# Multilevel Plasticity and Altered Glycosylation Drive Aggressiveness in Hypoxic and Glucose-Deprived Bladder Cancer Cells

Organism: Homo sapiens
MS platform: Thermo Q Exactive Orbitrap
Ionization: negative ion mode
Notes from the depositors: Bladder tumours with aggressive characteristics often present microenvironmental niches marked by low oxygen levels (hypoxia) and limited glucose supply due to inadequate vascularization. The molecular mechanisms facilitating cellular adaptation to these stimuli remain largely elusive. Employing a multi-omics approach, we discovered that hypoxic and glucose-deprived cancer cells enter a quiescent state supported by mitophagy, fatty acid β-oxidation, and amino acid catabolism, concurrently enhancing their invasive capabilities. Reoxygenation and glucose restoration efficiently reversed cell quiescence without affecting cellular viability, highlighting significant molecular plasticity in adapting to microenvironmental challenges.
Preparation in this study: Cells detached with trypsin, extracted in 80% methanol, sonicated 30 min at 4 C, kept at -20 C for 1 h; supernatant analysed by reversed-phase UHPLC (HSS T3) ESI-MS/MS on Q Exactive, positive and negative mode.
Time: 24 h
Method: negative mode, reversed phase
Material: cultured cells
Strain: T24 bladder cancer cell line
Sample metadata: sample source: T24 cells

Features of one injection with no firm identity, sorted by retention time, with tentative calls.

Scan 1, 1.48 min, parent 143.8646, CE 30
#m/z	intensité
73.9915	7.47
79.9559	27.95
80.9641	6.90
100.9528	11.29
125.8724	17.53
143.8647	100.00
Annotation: Likely inorganic or metal-containing ion.

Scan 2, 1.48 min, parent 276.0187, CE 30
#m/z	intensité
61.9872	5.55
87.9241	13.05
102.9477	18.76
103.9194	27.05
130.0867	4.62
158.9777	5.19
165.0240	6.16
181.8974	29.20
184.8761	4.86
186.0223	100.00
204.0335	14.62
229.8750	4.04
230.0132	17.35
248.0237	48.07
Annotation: Losses from the precursor: CO to 248.0237, CH2O2 to 230.0132.

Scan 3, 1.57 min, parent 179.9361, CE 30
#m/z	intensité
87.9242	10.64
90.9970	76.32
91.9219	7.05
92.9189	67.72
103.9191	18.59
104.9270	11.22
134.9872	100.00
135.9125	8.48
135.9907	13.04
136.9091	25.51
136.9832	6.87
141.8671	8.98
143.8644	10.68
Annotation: Likely inorganic or metal-containing ion. The spectrum may be mixed.

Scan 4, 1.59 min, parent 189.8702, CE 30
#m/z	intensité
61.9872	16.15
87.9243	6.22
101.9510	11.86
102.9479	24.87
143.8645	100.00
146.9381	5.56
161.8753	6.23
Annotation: Likely inorganic or metal-containing ion. The spectrum may be mixed.

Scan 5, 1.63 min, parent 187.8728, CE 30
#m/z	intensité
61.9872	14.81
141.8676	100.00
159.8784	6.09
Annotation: Likely inorganic or metal-containing ion. The spectrum may be mixed.

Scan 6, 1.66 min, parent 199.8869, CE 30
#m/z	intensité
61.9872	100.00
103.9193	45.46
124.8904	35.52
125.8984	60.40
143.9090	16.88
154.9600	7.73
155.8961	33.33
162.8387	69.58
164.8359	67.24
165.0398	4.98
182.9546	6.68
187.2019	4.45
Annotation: Likely inorganic or metal-containing ion. The spectrum may be mixed.

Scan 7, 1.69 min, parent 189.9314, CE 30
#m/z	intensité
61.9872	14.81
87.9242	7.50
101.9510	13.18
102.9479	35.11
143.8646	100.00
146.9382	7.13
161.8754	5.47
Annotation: Likely inorganic or metal-containing ion. The spectrum may be mixed.

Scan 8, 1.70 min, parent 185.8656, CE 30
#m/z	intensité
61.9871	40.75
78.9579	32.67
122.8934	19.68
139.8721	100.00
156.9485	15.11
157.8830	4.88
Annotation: Likely inorganic or metal-containing ion.
